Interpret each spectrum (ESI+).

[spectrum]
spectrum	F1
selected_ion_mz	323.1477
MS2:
{97.0650, 54} (C6H9O+) | {179.0652, 87} | {183.0620, 84} (C7H12NaO4+) | {191.0712, 99} | {193.0827, 150} (C9H14NaO3+)
{209.0793, 193} (C9H14NaO4+) | {219.1008, 89} (C13H15O3+) | {235.1312, 78} | {251.1268, 152} (C14H19O4+ loss of CH5NaO2) | {263.1268, 86} (C15H19O4+ loss of H5NaO2)
{263.1623, 118} | {265.1065, 117} | {265.1773, 60} | {321.1303, 106} | {321.1657, 141}
{321.2017, 116} | {323.1476, 1000} (C15H24NaO6+ precursor)
Best ion formula, uncertain: C15H24NaO6+. The call may need more than this one scan. Estimated probability 0.75. Elutes at 12.0 min.

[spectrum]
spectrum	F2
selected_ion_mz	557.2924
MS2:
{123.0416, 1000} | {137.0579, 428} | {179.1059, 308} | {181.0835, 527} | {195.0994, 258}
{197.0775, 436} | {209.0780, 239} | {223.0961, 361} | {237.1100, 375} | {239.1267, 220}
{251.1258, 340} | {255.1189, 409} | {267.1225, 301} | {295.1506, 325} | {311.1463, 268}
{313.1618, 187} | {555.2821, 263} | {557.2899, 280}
Formula candidates: C26H46NaO11+, score 0.12. Elutes at 11.7 min.

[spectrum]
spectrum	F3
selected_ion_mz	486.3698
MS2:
{97.0643, 94} (C6H9O+) | {112.0860, 181} (C5H10N3+) | {123.0431, 96} (C7H7O2+) | {161.1326, 266} (C12H17+) | {180.1013, 86} (C10H14NO2+)
{181.0839, 84} | {197.0758, 100} | {271.2072, 369} | {272.2077, 118} | {381.2790, 266} (C26H37O2+)
{410.3049, 249} (C27H40NO2+ loss of C2H8N2O) | {428.3148, 1000} (C27H42NO3+ loss of C2H6N2) | {429.3167, 204} | {450.3445, 218} | {451.3532, 125} (C29H45N3O+•)
{468.3573, 274} (C29H46N3O2+ loss of H2O) | {469.3560, 101} | {486.3737, 236} (C29H48N3O3+ precursor)
Best ion formula, uncertain: C29H48N3O3+. Estimated probability 0.60. Elutes at 4.9 min.

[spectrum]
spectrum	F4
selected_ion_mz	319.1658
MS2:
{83.0844, 67} | {87.0431, 36} | {105.0699, 44} (C8H9+) | {108.0791, 91} | {109.0656, 46} (C7H9O+)
{126.0901, 130} | {136.0742, 115} | {150.0909, 209} (C9H12NO+) | {151.0609, 42} | {178.0842, 164}
{180.1013, 96} (C10H14NO2+) | {194.1188, 43} | {195.0912, 46} | {196.0963, 1000} (C10H14NO3+) | {197.1013, 110}
{228.1291, 37} | {246.1330, 50} | {301.1680, 46}
Likely formula C17H22N2O4 ([M+H]+, ion C17H23N2O4+). A better scan would help confirm this. Estimated probability 0.84. Elutes at 3.5 min.

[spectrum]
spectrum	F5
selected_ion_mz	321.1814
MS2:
{83.0846, 60} (C6H11+) | {108.0800, 170} (C7H10N+) | {109.0837, 34} | {124.0768, 73} | {126.0907, 75} (C7H12NO+)
{136.0758, 329} (C8H10NO+) | {137.0849, 36} | {164.0693, 258} | {178.0850, 163} (C10H12NO2+) | {180.0998, 48}
{182.0817, 64} (C9H12NO3+) | {182.1193, 44} | {196.0967, 1000} (C10H14NO3+) | {197.0995, 80} | {257.1655, 37}
{265.1055, 36} | {276.1620, 34} | {321.1829, 82} (C17H25N2O4+ precursor)
Best ion formula, uncertain: C17H25N2O4+. This ion alone may not settle the call. Estimated probability 0.51. Elutes at 3.5 min.

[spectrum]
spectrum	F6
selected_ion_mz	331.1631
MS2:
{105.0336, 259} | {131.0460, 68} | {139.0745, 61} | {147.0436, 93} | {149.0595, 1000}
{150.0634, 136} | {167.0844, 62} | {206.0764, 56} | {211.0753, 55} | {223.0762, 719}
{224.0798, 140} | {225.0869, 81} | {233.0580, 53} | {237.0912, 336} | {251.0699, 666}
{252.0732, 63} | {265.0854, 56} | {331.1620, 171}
Best ion formula, uncertain: C16H24N2NaO4+. This ion alone may not settle the call. Some main peaks are unassigned, so the spectrum may be mixed. Elutes at 3.6 min.

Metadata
Organism or sample type: Homo sapiens
Instrument: maXis
Preparation in this study: Fecal extracts analysed by C18 reversed-phase UHPLC with positive-mode LC-MS/MS on a Bruker maXis Impact.
Method: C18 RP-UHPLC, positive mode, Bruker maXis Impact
Time: post supplementation
Material: feces
Treatment: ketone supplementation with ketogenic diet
Project: OSU - STAK - Human Fecal Samples - Ketone Supplementation
Accession: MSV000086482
